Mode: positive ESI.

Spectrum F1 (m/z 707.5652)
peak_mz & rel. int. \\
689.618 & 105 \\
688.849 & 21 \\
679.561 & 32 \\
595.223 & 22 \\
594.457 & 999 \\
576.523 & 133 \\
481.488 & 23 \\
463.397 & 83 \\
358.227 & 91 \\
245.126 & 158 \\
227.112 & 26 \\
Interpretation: Ranked ion formulas (unconfirmed): C38H80N2O7P+ (79% of fragment height). Retention time: 14.8 min.

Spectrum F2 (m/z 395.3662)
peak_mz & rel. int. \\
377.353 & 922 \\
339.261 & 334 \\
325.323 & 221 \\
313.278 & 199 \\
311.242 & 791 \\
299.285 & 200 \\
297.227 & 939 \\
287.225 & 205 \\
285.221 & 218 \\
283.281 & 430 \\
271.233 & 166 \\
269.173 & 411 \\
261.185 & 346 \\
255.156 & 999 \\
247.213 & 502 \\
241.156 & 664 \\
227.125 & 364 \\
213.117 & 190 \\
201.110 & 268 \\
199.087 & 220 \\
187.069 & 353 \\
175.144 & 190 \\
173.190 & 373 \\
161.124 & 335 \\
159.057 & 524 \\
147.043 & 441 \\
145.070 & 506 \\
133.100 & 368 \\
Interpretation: Best ion formula, uncertain: C29H47+. A better scan would help confirm this. Some main peaks are unassigned, so the spectrum may be mixed. Retention time: 15.0 min.

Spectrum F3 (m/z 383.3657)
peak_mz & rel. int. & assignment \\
383.366 & 999 & precursor \\
301.288 & 40 & C22H37+ loss of C6H10 \\
287.273 & 28 & C21H35+ loss of C7H12 \\
273.257 & 49 & C20H33+ \\
261.257 & 23 & C19H33+ \\
257.226 & 49 & C19H29+ \\
247.241 & 40 & C18H31+ \\
243.210 & 61 & C18H27+ \\
229.194 & 32 & C17H25+ \\
217.194 & 25 & C16H25+ \\
215.179 & 48 & C16H23+ \\
203.179 & 55 & C15H23+ \\
201.163 & 22 & C15H21+ \\
189.163 & 53 & C14H21+ \\
175.148 & 65 & C13H19+ \\
163.148 & 34 & C12H19+ \\
161.132 & 128 & C12H17+ \\
149.132 & 62 & C11H17+ \\
147.117 & 132 & C11H15+ \\
137.132 & 23 & C10H17+ \\
135.116 & 102 & C10H15+ \\
133.101 & 22 & C10H13+ \\
123.116 & 37 & C9H15+ \\
121.101 & 30 & C9H13+ \\
111.116 & 19 & C8H15+ \\
109.101 & 63 & C8H13+ \\
97.101 & 21 & C7H13+ \\
95.085 & 44 & C7H11+ \\
Interpretation: Composition C28H47+; not identified further. Likely class: Steroids and steroid derivatives. Retention time: 14.9 min.
Structure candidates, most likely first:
  0.30 Campesterol, CC(C)C(C)CCC(C)C1CCC2C3CC=C4CC(O)CCC4(C)C3CCC12C as [M+H-H2O]+
  0.04 6alpha-hydroxycampestanol, CC(C)C(C)CCC(C)C1CCC2C3CC(O)C4CC(O)CCC4(C)C3CCC12C as [M+H-2H2O]+
  0.66 other

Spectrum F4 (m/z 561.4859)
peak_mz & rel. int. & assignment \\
561.486 & 999 & precursor \\
543.475 & 49 & C36H63O3+ loss of H2O \\
525.466 & 31 & C36H61O2+ loss of 2 H2O \\
449.361 & 57 & C28H49O4+ \\
433.402 & 52 & C29H53O2+ \\
431.387 & 28 & C29H51O2+ \\
419.387 & 33 & C28H51O2+ \\
321.278 & 35 & C21H37O2+ \\
307.262 & 49 & C20H35O2+ \\
293.247 & 32 & C19H33O2+ \\
251.236 & 89 & C17H31O+ \\
237.221 & 112 & C16H29O+ \\
233.225 & 37 & C17H29+ \\
219.210 & 55 & C16H27+ \\
177.163 & 30 & C13H21+ \\
163.148 & 61 & C12H19+ \\
151.148 & 44 & C11H19+ \\
149.132 & 114 & C11H17+ \\
137.132 & 84 & C10H17+ \\
135.116 & 210 & C10H15+ \\
123.116 & 125 & C9H15+ \\
121.101 & 195 & C9H13+ \\
111.116 & 85 & C8H15+ \\
109.101 & 175 & C8H13+ \\
107.085 & 75 & C8H11+ \\
97.101 & 146 & C7H13+ \\
95.085 & 300 & C7H11+ \\
93.069 & 56 & C7H9+ \\
Interpretation: Best ion formula, uncertain: C36H65O4+. Retention time: 14.8 min.

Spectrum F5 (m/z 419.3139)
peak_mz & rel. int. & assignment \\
401.257 & 51 &  \\
390.290 & 32 &  \\
238.967 & 21 &  \\
153.054 & 30 &  \\
149.023 & 999 & C8H5O3+ \\
Interpretation: Ion C26H43O4+, likely [M+H]+ of C26H42O4; structure open. Likely class: Benzene and substituted derivatives. Retention time: 15.1 min.
Structure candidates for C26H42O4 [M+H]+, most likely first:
  0.30 Diisononyl phthalate, CC(C)CCCCCCOC(=O)c1ccccc1C(=O)OCCCCCCC(C)C
  0.06 Octyl decyl phthalate, CCCCCCCCCCOC(=O)c1ccccc1C(=O)OCCCCCCCC
  0.03 Dinonyl phthalate, CCCCCCCCCOC(=O)c1ccccc1C(=O)OCCCCCCCCC
  0.61 other

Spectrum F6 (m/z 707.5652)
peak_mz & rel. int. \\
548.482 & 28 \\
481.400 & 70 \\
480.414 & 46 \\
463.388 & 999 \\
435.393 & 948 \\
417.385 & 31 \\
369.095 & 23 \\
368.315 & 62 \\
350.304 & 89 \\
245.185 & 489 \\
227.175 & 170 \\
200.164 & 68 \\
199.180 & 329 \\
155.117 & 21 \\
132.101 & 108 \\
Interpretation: Low-mass fragments fit 132.101 C6H14NO2+. Ranked ion formulas (unconfirmed): C38H80N2O7P+ (92% of fragment height). Retention time: 14.8 min.

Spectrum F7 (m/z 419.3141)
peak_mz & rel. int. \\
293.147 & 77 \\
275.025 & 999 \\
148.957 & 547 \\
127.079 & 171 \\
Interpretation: Best ion formula, uncertain: C26H43O4+. Some main peaks are unassigned, so the spectrum may be mixed. Retention time: 14.9 min.

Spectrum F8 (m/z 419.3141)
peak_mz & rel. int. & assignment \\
149.023 & 999 & C8H5O3+ \\
Interpretation: Ion C26H43O4+, likely [M+H]+ of C26H42O4; structure open. Likely class: Benzene and substituted derivatives. A better scan would help confirm this. Retention time: 14.9 min.
Structure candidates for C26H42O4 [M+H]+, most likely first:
  0.24 Diisononyl phthalate, CC(C)CCCCCCOC(=O)c1ccccc1C(=O)OCCCCCCC(C)C
  0.05 Octyl decyl phthalate, CCCCCCCCCCOC(=O)c1ccccc1C(=O)OCCCCCCCC
  0.03 Dinonyl phthalate, CCCCCCCCCOC(=O)c1ccccc1C(=O)OCCCCCCCCC
  0.68 other

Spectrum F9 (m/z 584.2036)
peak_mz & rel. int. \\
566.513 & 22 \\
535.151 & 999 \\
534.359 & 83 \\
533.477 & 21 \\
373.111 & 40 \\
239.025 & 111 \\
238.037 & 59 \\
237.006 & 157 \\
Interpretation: Ranked ion formulas (unconfirmed): C29H34N3O8S+ (83% of fragment height). Retention time: 14.9 min.

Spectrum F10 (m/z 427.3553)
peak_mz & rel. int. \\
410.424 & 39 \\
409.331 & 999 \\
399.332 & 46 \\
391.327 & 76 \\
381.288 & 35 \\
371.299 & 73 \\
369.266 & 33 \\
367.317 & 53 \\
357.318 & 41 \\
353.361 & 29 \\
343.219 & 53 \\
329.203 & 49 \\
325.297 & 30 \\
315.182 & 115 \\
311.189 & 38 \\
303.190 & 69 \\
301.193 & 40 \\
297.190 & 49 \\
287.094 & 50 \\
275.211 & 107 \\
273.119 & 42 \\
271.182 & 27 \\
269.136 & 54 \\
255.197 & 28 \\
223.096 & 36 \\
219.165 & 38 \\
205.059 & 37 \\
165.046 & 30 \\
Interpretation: Composition C29H47O2+; not identified further. A better scan would help confirm this. Some main peaks are unassigned, so the spectrum may be mixed. Retention time: 14.8 min.

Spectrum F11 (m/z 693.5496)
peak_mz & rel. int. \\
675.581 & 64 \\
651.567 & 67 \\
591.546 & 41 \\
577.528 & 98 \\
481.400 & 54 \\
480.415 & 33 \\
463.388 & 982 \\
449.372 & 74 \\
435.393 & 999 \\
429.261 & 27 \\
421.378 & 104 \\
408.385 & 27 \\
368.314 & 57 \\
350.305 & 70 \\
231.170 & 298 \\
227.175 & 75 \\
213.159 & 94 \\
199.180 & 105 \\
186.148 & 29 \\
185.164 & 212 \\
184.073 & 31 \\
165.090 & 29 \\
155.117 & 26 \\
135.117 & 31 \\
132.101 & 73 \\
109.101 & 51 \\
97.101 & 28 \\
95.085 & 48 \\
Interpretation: Low-mass fragments fit 132.101 C6H14NO2+, 109.101 C8H13+. Ranked ion formulas (unconfirmed): C39H73N4O6+ (93% of fragment height). Retention time: 14.8 min.

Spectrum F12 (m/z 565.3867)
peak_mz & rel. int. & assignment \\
565.384 & 56 & precursor \\
509.326 & 32 &  \\
497.325 & 349 & C31H45O5+ loss of C5H8 \\
441.262 & 676 & C27H37O5+ \\
425.267 & 180 & C27H37O4+ \\
385.199 & 79 & C23H29O5+ \\
373.199 & 132 & C22H29O5+ \\
369.202 & 34 &  \\
361.200 & 68 & C21H29O5+ \\
359.184 & 36 &  \\
357.205 & 24 &  \\
343.190 & 44 & C21H27O4+ \\
307.151 & 35 &  \\
305.138 & 94 & C17H21O5+ \\
293.137 & 392 & C16H21O5+ \\
291.158 & 44 & C17H23O4+ \\
291.122 & 73 & C16H19O5+ \\
277.142 & 56 & C16H21O4+ \\
239.091 & 377 & C12H15O5+ \\
221.080 & 999 & C12H13O4+ \\
215.178 & 52 & C16H23+ \\
203.179 & 231 & C15H23+ \\
189.163 & 31 &  \\
147.117 & 38 &  \\
135.116 & 27 &  \\
133.100 & 31 &  \\
123.116 & 25 &  \\
109.101 & 25 &  \\
Interpretation: Ion C36H53O5+, likely [M+H]+ of C36H52O5; structure open. Retention time: 14.9 min.
Structure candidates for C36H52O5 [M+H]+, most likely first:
  0.14 CCC(C)C(=O)C12C(=O)C3=C(OC(C)(C)C4OC34)C(CC=C(C)C)(CC(CC=C(C)C)C1(C)CCC=C(C)C)C2=O (in silico)
  0.86 other

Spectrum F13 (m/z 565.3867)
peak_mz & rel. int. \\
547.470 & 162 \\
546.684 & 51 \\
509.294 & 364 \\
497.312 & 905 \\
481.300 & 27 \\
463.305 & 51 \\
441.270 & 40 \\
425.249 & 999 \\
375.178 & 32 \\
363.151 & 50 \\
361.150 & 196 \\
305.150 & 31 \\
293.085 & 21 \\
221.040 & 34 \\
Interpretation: Best ion formula, uncertain: C36H53O5+. A better scan would help confirm this. Some main peaks are unassigned, so the spectrum may be mixed. Retention time: 15.1 min.

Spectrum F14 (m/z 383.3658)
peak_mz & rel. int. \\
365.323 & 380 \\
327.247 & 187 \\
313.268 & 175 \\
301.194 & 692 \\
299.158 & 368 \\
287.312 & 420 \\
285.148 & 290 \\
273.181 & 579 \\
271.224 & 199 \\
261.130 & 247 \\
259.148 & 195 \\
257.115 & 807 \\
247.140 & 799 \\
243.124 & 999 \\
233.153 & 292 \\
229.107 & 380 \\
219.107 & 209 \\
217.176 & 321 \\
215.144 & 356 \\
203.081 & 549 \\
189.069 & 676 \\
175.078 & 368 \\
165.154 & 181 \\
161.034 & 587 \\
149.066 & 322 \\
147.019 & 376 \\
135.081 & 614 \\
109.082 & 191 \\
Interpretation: Composition C28H47+; not identified further. A better scan would help confirm this. Some main peaks are unassigned, so the spectrum may be mixed. Retention time: 15.1 min.

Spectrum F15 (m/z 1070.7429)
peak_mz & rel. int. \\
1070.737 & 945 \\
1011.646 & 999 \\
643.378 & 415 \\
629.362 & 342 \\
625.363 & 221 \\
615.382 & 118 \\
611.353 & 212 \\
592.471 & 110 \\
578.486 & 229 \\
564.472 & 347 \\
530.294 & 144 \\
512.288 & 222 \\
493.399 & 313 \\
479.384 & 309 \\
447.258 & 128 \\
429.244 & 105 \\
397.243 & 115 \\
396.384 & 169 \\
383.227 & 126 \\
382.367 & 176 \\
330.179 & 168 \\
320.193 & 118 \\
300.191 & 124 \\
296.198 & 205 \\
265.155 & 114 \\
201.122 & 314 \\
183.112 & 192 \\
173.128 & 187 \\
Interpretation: Low-mass fragments fit 173.128 C8H17N2O2+. Retention time: 14.9 min.

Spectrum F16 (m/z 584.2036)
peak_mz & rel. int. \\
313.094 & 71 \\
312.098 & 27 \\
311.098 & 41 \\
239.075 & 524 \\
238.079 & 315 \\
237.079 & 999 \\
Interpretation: Ranked ion formulas (unconfirmed): C29H34N3O8S+ (100% of fragment height). Retention time: 14.9 min.

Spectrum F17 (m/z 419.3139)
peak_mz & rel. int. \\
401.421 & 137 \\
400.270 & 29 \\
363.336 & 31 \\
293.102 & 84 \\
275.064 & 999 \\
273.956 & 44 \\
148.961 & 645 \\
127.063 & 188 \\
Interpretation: Composition C26H43O4+; not identified further. A better scan would help confirm this. Some main peaks are unassigned, so the spectrum may be mixed. Retention time: 15.1 min.

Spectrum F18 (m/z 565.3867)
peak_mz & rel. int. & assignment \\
565.384 & 114 & precursor \\
509.325 & 41 & C32H45O5+ loss of C4H8 \\
497.325 & 332 & C31H45O5+ loss of C5H8 \\
481.331 & 46 & C31H45O4+ loss of C5H8O \\
441.262 & 703 & C27H37O5+ \\
425.268 & 166 & C27H37O4+ \\
423.250 & 46 & C27H35O4+ \\
385.201 & 67 & C23H29O5+ \\
373.199 & 150 & C22H29O5+ \\
363.215 & 91 & C21H31O5+ \\
361.200 & 94 & C21H29O5+ \\
357.204 & 56 & C22H29O4+ \\
343.190 & 39 &  \\
307.153 & 72 & C17H23O5+ \\
305.138 & 135 & C17H21O5+ \\
293.137 & 394 & C16H21O5+ \\
291.158 & 151 & C17H23O4+ \\
291.122 & 55 & C16H19O5+ \\
277.143 & 55 & C16H21O4+ \\
239.090 & 350 & C12H15O5+ \\
221.080 & 999 & C12H13O4+ \\
215.179 & 57 & C16H23+ \\
203.179 & 245 & C15H23+ \\
147.116 & 103 & C11H15+ \\
135.116 & 45 & C10H15+ \\
133.101 & 39 &  \\
123.116 & 45 & C9H15+ \\
95.085 & 41 & C7H11+ \\
Interpretation: Ion C36H53O5+, likely [M+H]+ of C36H52O5; structure open. Retention time: 15.1 min.
Structure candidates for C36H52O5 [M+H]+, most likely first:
  0.14 CCC(C)C(=O)C12C(=O)C3=C(OC(C)(C)C4OC34)C(CC=C(C)C)(CC(CC=C(C)C)C1(C)CCC=C(C)C)C2=O (in silico)
  0.86 other

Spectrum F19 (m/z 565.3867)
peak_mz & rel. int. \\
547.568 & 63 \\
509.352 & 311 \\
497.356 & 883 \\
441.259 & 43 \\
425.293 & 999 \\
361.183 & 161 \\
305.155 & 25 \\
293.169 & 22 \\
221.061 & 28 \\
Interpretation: Best ion formula, uncertain: C36H53O5+. A better scan would help confirm this. Some main peaks are unassigned, so the spectrum may be mixed. Retention time: 14.9 min.

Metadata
Source given for the study: soil microbial community
Mass spectrometer: LTQ Orbitrap Velos Pro
Time: 90 min after wet-up
Method: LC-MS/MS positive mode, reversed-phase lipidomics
Material: arid grassland soil
Treatment: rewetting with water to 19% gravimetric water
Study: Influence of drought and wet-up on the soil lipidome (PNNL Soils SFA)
